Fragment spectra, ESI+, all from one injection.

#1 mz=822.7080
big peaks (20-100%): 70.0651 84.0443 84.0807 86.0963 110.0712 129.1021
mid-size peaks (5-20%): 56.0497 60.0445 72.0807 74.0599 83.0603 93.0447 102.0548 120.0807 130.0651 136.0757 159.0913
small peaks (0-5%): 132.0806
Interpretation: Small ions: 159.0913 C10H11N2+, 136.0757 C8H10NO+, 130.0651 C9H8N+, 110.0712 C5H8N3+, 102.0548 C4H8NO2+, 93.0447 C5H5N2+, 86.0963 C5H12N+, 84.0807 C5H10N+, 84.0443 C4H6NO+, 83.0603 C4H7N2+, 74.0599 C3H8NO+, 72.0807 C4H10N+, 70.0651 C4H8N+, 60.0445 C2H6NO+, 56.0497 C3H6N+. Often a marker: 110.0712 (histidine immonium), 86.0963 (leucine or isoleucine immonium), 84.0807 (lysine or pipecolate immonium); isomers are possible. Observed at 288 s.

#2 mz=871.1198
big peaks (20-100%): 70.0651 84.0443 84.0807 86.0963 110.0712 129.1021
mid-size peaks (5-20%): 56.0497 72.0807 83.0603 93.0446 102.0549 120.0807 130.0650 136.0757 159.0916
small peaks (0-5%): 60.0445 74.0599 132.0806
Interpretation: Small ions: 159.0916 C10H11N2+, 136.0757 C8H10NO+, 130.0650 C9H8N+, 110.0712 C5H8N3+, 102.0549 C4H8NO2+, 93.0446 C5H5N2+, 86.0963 C5H12N+, 84.0807 C5H10N+, 84.0443 C4H6NO+, 83.0603 C4H7N2+, 72.0807 C4H10N+, 70.0651 C4H8N+, 56.0497 C3H6N+. Often a marker: 110.0712 (histidine immonium), 86.0963 (leucine or isoleucine immonium), 84.0807 (lysine or pipecolate immonium); isomers are possible. Observed at 289 s.

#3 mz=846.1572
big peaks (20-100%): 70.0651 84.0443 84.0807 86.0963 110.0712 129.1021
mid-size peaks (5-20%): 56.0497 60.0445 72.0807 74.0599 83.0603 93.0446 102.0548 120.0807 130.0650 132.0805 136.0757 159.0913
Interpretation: Small ions: 159.0913 C10H11N2+, 136.0757 C8H10NO+, 132.0805 C9H10N+, 130.0650 C9H8N+, 110.0712 C5H8N3+, 102.0548 C4H8NO2+, 93.0446 C5H5N2+, 86.0963 C5H12N+, 84.0807 C5H10N+, 84.0443 C4H6NO+, 83.0603 C4H7N2+, 74.0599 C3H8NO+, 72.0807 C4H10N+, 70.0651 C4H8N+, 60.0445 C2H6NO+, 56.0497 C3H6N+. Often a marker: 110.0712 (histidine immonium), 86.0963 (leucine or isoleucine immonium), 84.0807 (lysine or pipecolate immonium); isomers are possible. Observed at 289 s.

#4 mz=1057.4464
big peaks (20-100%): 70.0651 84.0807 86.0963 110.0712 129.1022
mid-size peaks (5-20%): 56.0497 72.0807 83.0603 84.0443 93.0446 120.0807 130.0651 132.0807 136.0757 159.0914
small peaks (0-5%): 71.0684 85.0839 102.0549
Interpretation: Small ions: 159.0914 C10H11N2+, 136.0757 C8H10NO+, 132.0807 C9H10N+, 130.0651 C9H8N+, 110.0712 C5H8N3+, 93.0446 C5H5N2+, 86.0963 C5H12N+, 84.0807 C5H10N+, 84.0443 C4H6NO+, 83.0603 C4H7N2+, 72.0807 C4H10N+, 70.0651 C4H8N+, 56.0497 C3H6N+. Often a marker: 110.0712 (histidine immonium), 86.0963 (leucine or isoleucine immonium), 84.0807 (lysine or pipecolate immonium); isomers are possible. Observed at 289 s.

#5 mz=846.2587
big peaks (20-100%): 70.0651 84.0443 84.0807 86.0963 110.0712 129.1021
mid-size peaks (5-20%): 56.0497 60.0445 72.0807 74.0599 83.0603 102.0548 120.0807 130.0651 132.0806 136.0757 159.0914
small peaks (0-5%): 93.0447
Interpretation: Small ions: 159.0914 C10H11N2+, 136.0757 C8H10NO+, 132.0806 C9H10N+, 130.0651 C9H8N+, 110.0712 C5H8N3+, 102.0548 C4H8NO2+, 86.0963 C5H12N+, 84.0807 C5H10N+, 84.0443 C4H6NO+, 83.0603 C4H7N2+, 74.0599 C3H8NO+, 72.0807 C4H10N+, 70.0651 C4H8N+, 60.0445 C2H6NO+, 56.0497 C3H6N+. Often a marker: 110.0712 (histidine immonium), 86.0963 (leucine or isoleucine immonium), 84.0807 (lysine or pipecolate immonium); isomers are possible. Observed at 289 s.

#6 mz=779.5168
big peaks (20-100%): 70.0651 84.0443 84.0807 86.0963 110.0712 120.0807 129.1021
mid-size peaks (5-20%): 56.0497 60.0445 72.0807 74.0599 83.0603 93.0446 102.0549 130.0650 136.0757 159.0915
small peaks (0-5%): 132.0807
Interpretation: Small ions: 159.0915 C10H11N2+, 136.0757 C8H10NO+, 130.0650 C9H8N+, 110.0712 C5H8N3+, 102.0549 C4H8NO2+, 93.0446 C5H5N2+, 86.0963 C5H12N+, 84.0807 C5H10N+, 84.0443 C4H6NO+, 83.0603 C4H7N2+, 74.0599 C3H8NO+, 72.0807 C4H10N+, 70.0651 C4H8N+, 60.0445 C2H6NO+, 56.0497 C3H6N+. Often a marker: 110.0712 (histidine immonium), 86.0963 (leucine or isoleucine immonium), 84.0807 (lysine or pipecolate immonium); isomers are possible. Observed at 289 s.

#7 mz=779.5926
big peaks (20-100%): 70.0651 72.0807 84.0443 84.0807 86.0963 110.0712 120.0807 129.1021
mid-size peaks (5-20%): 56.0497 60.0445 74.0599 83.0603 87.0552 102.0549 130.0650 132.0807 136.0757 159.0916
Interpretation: Small ions: 159.0916 C10H11N2+, 136.0757 C8H10NO+, 132.0807 C9H10N+, 130.0650 C9H8N+, 110.0712 C5H8N3+, 102.0549 C4H8NO2+, 87.0552 C3H7N2O+, 86.0963 C5H12N+, 84.0807 C5H10N+, 84.0443 C4H6NO+, 83.0603 C4H7N2+, 74.0599 C3H8NO+, 72.0807 C4H10N+, 70.0651 C4H8N+, 60.0445 C2H6NO+, 56.0497 C3H6N+. Often a marker: 110.0712 (histidine immonium), 86.0963 (leucine or isoleucine immonium), 84.0807 (lysine or pipecolate immonium); isomers are possible. Observed at 289 s.

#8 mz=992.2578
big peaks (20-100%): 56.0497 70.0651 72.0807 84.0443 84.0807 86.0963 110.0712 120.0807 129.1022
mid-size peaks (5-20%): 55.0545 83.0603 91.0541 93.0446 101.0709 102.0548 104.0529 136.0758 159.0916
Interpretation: Small ions: 159.0916 C10H11N2+, 136.0758 C8H10NO+, 110.0712 C5H8N3+, 102.0548 C4H8NO2+, 101.0709 C4H9N2O+, 93.0446 C5H5N2+, 91.0541 C7H7+, 86.0963 C5H12N+, 84.0807 C5H10N+, 84.0443 C4H6NO+, 83.0603 C4H7N2+, 72.0807 C4H10N+, 70.0651 C4H8N+, 56.0497 C3H6N+, 55.0545 C4H7+. Often a marker: 136.0758 (tyrosine immonium), 110.0712 (histidine immonium), 86.0963 (leucine or isoleucine immonium); isomers are possible. Observed at 290 s.

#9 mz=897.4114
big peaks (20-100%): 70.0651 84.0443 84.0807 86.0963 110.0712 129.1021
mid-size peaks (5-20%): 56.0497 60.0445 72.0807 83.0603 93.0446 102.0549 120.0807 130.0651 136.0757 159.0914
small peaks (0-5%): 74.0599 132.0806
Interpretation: Small ions: 159.0914 C10H11N2+, 136.0757 C8H10NO+, 130.0651 C9H8N+, 110.0712 C5H8N3+, 102.0549 C4H8NO2+, 93.0446 C5H5N2+, 86.0963 C5H12N+, 84.0807 C5H10N+, 84.0443 C4H6NO+, 83.0603 C4H7N2+, 72.0807 C4H10N+, 70.0651 C4H8N+, 60.0445 C2H6NO+, 56.0497 C3H6N+. Often a marker: 110.0712 (histidine immonium), 86.0963 (leucine or isoleucine immonium), 84.0807 (lysine or pipecolate immonium); isomers are possible. Observed at 290 s.

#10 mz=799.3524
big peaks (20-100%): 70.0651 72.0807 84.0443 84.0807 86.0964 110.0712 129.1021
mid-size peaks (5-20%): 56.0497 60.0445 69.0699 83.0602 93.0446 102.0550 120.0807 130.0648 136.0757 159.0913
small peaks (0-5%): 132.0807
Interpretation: Small ions: 159.0913 C10H11N2+, 136.0757 C8H10NO+, 130.0648 C9H8N+, 110.0712 C5H8N3+, 102.0550 C4H8NO2+, 93.0446 C5H5N2+, 86.0964 C5H12N+, 84.0807 C5H10N+, 84.0443 C4H6NO+, 83.0602 C4H7N2+, 72.0807 C4H10N+, 70.0651 C4H8N+, 69.0699 C5H9+, 60.0445 C2H6NO+, 56.0497 C3H6N+. Often a marker: 110.0712 (histidine immonium), 86.0964 (leucine or isoleucine immonium), 84.0807 (lysine or pipecolate immonium); isomers are possible. Observed at 290 s.

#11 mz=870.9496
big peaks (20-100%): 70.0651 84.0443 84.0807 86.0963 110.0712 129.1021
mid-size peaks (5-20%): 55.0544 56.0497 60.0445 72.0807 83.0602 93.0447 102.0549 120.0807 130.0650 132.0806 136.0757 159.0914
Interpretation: Small ions: 159.0914 C10H11N2+, 136.0757 C8H10NO+, 132.0806 C9H10N+, 130.0650 C9H8N+, 110.0712 C5H8N3+, 102.0549 C4H8NO2+, 93.0447 C5H5N2+, 86.0963 C5H12N+, 84.0807 C5H10N+, 84.0443 C4H6NO+, 83.0602 C4H7N2+, 72.0807 C4H10N+, 70.0651 C4H8N+, 60.0445 C2H6NO+, 56.0497 C3H6N+, 55.0544 C4H7+. Often a marker: 110.0712 (histidine immonium), 86.0963 (leucine or isoleucine immonium), 84.0807 (lysine or pipecolate immonium); isomers are possible. Observed at 290 s.

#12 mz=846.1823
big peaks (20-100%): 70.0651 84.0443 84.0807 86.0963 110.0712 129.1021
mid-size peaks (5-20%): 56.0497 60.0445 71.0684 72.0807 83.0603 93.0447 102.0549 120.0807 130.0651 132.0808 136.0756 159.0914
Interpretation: Small ions: 159.0914 C10H11N2+, 136.0756 C8H10NO+, 132.0808 C9H10N+, 130.0651 C9H8N+, 110.0712 C5H8N3+, 102.0549 C4H8NO2+, 93.0447 C5H5N2+, 86.0963 C5H12N+, 84.0807 C5H10N+, 84.0443 C4H6NO+, 83.0603 C4H7N2+, 72.0807 C4H10N+, 70.0651 C4H8N+, 60.0445 C2H6NO+, 56.0497 C3H6N+. Often a marker: 110.0712 (histidine immonium), 86.0963 (leucine or isoleucine immonium), 84.0807 (lysine or pipecolate immonium); isomers are possible. Observed at 290 s.

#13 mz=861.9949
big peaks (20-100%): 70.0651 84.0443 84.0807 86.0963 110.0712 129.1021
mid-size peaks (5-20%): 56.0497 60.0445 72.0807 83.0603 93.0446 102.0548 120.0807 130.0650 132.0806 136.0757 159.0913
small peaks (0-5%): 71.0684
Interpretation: Small ions: 159.0913 C10H11N2+, 136.0757 C8H10NO+, 132.0806 C9H10N+, 130.0650 C9H8N+, 110.0712 C5H8N3+, 102.0548 C4H8NO2+, 93.0446 C5H5N2+, 86.0963 C5H12N+, 84.0807 C5H10N+, 84.0443 C4H6NO+, 83.0603 C4H7N2+, 72.0807 C4H10N+, 70.0651 C4H8N+, 60.0445 C2H6NO+, 56.0497 C3H6N+. Often a marker: 136.0757 (tyrosine immonium), 110.0712 (histidine immonium), 86.0963 (leucine or isoleucine immonium); isomers are possible. Observed at 290 s.

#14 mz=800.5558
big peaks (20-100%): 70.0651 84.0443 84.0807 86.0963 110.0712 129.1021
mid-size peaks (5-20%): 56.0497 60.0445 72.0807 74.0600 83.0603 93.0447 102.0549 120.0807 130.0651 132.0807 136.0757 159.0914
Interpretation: Small ions: 159.0914 C10H11N2+, 136.0757 C8H10NO+, 132.0807 C9H10N+, 130.0651 C9H8N+, 110.0712 C5H8N3+, 102.0549 C4H8NO2+, 93.0447 C5H5N2+, 86.0963 C5H12N+, 84.0807 C5H10N+, 84.0443 C4H6NO+, 83.0603 C4H7N2+, 74.0600 C3H8NO+, 72.0807 C4H10N+, 70.0651 C4H8N+, 60.0445 C2H6NO+, 56.0497 C3H6N+. Often a marker: 110.0712 (histidine immonium), 86.0963 (leucine or isoleucine immonium), 84.0807 (lysine or pipecolate immonium); isomers are possible. Observed at 291 s.

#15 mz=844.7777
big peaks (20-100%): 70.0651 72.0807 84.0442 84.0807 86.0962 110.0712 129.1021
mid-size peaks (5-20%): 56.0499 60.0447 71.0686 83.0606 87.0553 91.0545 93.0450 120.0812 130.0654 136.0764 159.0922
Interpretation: Small ions: 130.0654 C9H8N+, 110.0712 C5H8N3+, 93.0450 C5H5N2+, 91.0545 C7H7+, 87.0553 C3H7N2O+, 86.0962 C5H12N+, 84.0807 C5H10N+, 84.0442 C4H6NO+, 83.0606 C4H7N2+, 72.0807 C4H10N+, 70.0651 C4H8N+, 60.0447 C2H6NO+, 56.0499 C3H6N+. Often a marker: 110.0712 (histidine immonium), 86.0962 (leucine or isoleucine immonium), 84.0807 (lysine or pipecolate immonium); isomers are possible. Observed at 291 s.

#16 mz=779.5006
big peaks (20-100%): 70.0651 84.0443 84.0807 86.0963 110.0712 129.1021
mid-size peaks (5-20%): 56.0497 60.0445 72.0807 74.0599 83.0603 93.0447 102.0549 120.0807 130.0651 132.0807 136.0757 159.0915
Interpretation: Ion formula probably C38H67N8O9+. Another ion of the same compound would help confirm this. Observed at 291 s.
Annotated peaks: m/z 56.0497 C3H6N+; m/z 60.0445 C2H6NO+; m/z 70.0651 C4H8N+; m/z 72.0807 C4H10N+; m/z 74.0599 C3H8NO+; m/z 83.0603 C4H7N2+; m/z 84.0443 C4H6NO+; m/z 84.0807 C5H10N+; m/z 86.0963 C5H12N+; m/z 93.0447 C5H5N2+; m/z 102.0549 C4H8NO2+; m/z 110.0712 C5H8N3+; m/z 130.0651 C9H8N+; m/z 132.0807 C9H10N+; m/z 136.0757 C8H10NO+; m/z 159.0915 C10H11N2+

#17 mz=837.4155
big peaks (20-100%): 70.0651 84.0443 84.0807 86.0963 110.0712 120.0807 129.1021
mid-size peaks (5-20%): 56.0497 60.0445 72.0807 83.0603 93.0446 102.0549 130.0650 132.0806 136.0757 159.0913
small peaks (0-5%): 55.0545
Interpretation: Small ions: 159.0913 C10H11N2+, 136.0757 C8H10NO+, 132.0806 C9H10N+, 130.0650 C9H8N+, 110.0712 C5H8N3+, 102.0549 C4H8NO2+, 93.0446 C5H5N2+, 86.0963 C5H12N+, 84.0807 C5H10N+, 84.0443 C4H6NO+, 83.0603 C4H7N2+, 72.0807 C4H10N+, 70.0651 C4H8N+, 60.0445 C2H6NO+, 56.0497 C3H6N+. Often a marker: 110.0712 (histidine immonium), 86.0963 (leucine or isoleucine immonium), 84.0807 (lysine or pipecolate immonium); isomers are possible. Observed at 291 s.

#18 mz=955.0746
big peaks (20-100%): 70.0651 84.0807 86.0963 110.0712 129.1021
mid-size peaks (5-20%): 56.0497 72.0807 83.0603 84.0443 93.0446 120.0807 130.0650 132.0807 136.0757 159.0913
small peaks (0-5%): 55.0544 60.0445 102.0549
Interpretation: Small ions: 159.0913 C10H11N2+, 136.0757 C8H10NO+, 132.0807 C9H10N+, 130.0650 C9H8N+, 110.0712 C5H8N3+, 93.0446 C5H5N2+, 86.0963 C5H12N+, 84.0807 C5H10N+, 84.0443 C4H6NO+, 83.0603 C4H7N2+, 72.0807 C4H10N+, 70.0651 C4H8N+, 56.0497 C3H6N+. Often a marker: 110.0712 (histidine immonium), 86.0963 (leucine or isoleucine immonium), 84.0807 (lysine or pipecolate immonium); isomers are possible. Observed at 291 s.

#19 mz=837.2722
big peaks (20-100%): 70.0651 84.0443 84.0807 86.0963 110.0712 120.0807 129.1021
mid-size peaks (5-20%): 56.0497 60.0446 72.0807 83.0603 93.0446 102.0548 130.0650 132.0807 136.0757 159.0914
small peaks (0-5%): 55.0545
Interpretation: Small ions: 159.0914 C10H11N2+, 136.0757 C8H10NO+, 132.0807 C9H10N+, 130.0650 C9H8N+, 110.0712 C5H8N3+, 102.0548 C4H8NO2+, 93.0446 C5H5N2+, 86.0963 C5H12N+, 84.0807 C5H10N+, 84.0443 C4H6NO+, 83.0603 C4H7N2+, 72.0807 C4H10N+, 70.0651 C4H8N+, 60.0446 C2H6NO+, 56.0497 C3H6N+. Often a marker: 110.0712 (histidine immonium), 86.0963 (leucine or isoleucine immonium), 84.0807 (lysine or pipecolate immonium); isomers are possible. Observed at 291 s.

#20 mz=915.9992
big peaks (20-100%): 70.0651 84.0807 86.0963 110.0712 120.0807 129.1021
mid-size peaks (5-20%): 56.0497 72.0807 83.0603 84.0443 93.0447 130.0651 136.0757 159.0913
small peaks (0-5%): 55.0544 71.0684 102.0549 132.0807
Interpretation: Small ions: 159.0913 C10H11N2+, 136.0757 C8H10NO+, 130.0651 C9H8N+, 110.0712 C5H8N3+, 93.0447 C5H5N2+, 86.0963 C5H12N+, 84.0807 C5H10N+, 84.0443 C4H6NO+, 83.0603 C4H7N2+, 72.0807 C4H10N+, 70.0651 C4H8N+, 56.0497 C3H6N+. Often a marker: 110.0712 (histidine immonium), 86.0963 (leucine or isoleucine immonium), 84.0807 (lysine or pipecolate immonium); isomers are possible. Observed at 292 s.

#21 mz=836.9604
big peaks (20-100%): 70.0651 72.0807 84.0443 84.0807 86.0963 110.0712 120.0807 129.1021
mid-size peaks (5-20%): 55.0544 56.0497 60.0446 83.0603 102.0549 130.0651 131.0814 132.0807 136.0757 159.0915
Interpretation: Small ions: 159.0915 C10H11N2+, 136.0757 C8H10NO+, 132.0807 C9H10N+, 131.0814 C5H11N2O2+, 130.0651 C9H8N+, 110.0712 C5H8N3+, 102.0549 C4H8NO2+, 86.0963 C5H12N+, 84.0807 C5H10N+, 84.0443 C4H6NO+, 83.0603 C4H7N2+, 72.0807 C4H10N+, 70.0651 C4H8N+, 60.0446 C2H6NO+, 56.0497 C3H6N+, 55.0544 C4H7+. Often a marker: 136.0757 (tyrosine immonium), 110.0712 (histidine immonium), 86.0963 (leucine or isoleucine immonium); isomers are possible. Observed at 292 s.

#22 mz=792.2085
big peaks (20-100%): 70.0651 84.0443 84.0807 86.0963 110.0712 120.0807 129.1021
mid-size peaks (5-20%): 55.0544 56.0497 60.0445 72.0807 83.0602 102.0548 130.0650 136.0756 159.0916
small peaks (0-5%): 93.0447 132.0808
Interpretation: Small ions: 159.0916 C10H11N2+, 136.0756 C8H10NO+, 130.0650 C9H8N+, 110.0712 C5H8N3+, 102.0548 C4H8NO2+, 86.0963 C5H12N+, 84.0807 C5H10N+, 84.0443 C4H6NO+, 83.0602 C4H7N2+, 72.0807 C4H10N+, 70.0651 C4H8N+, 60.0445 C2H6NO+, 56.0497 C3H6N+, 55.0544 C4H7+. Often a marker: 110.0712 (histidine immonium), 86.0963 (leucine or isoleucine immonium), 84.0807 (lysine or pipecolate immonium); isomers are possible. Observed at 292 s.

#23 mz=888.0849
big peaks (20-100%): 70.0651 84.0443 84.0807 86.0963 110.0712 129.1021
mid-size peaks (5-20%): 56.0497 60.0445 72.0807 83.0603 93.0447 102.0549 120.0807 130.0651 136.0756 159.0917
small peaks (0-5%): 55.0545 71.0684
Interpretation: Small ions: 159.0917 C10H11N2+, 136.0756 C8H10NO+, 130.0651 C9H8N+, 110.0712 C5H8N3+, 102.0549 C4H8NO2+, 93.0447 C5H5N2+, 86.0963 C5H12N+, 84.0807 C5H10N+, 84.0443 C4H6NO+, 83.0603 C4H7N2+, 72.0807 C4H10N+, 70.0651 C4H8N+, 60.0445 C2H6NO+, 56.0497 C3H6N+. Often a marker: 136.0756 (tyrosine immonium), 110.0712 (histidine immonium), 86.0963 (leucine or isoleucine immonium); isomers are possible. Observed at 292 s.

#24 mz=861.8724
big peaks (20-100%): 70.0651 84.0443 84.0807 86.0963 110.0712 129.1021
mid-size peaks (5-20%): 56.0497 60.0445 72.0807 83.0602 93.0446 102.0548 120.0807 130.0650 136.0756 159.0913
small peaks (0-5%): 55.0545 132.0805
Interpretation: Small ions: 159.0913 C10H11N2+, 136.0756 C8H10NO+, 130.0650 C9H8N+, 110.0712 C5H8N3+, 102.0548 C4H8NO2+, 93.0446 C5H5N2+, 86.0963 C5H12N+, 84.0807 C5H10N+, 84.0443 C4H6NO+, 83.0602 C4H7N2+, 72.0807 C4H10N+, 70.0651 C4H8N+, 60.0445 C2H6NO+, 56.0497 C3H6N+. Often a marker: 136.0756 (tyrosine immonium), 110.0712 (histidine immonium), 86.0963 (leucine or isoleucine immonium); isomers are possible. Observed at 292 s.

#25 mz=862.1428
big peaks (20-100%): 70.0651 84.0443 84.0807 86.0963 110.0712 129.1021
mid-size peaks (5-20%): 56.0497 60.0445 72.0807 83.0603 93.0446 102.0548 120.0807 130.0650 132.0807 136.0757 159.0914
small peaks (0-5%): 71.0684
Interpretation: Small ions: 159.0914 C10H11N2+, 136.0757 C8H10NO+, 132.0807 C9H10N+, 130.0650 C9H8N+, 110.0712 C5H8N3+, 102.0548 C4H8NO2+, 93.0446 C5H5N2+, 86.0963 C5H12N+, 84.0807 C5H10N+, 84.0443 C4H6NO+, 83.0603 C4H7N2+, 72.0807 C4H10N+, 70.0651 C4H8N+, 60.0445 C2H6NO+, 56.0497 C3H6N+. Often a marker: 110.0712 (histidine immonium), 86.0963 (leucine or isoleucine immonium), 84.0807 (lysine or pipecolate immonium); isomers are possible. Observed at 292 s.

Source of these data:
Species: Mus musculus
Acquired on: Q Exactive
Genotype: wild type
Material: liver
Extract: 70% methanol
Project: BAAT knockout mouse metabolome
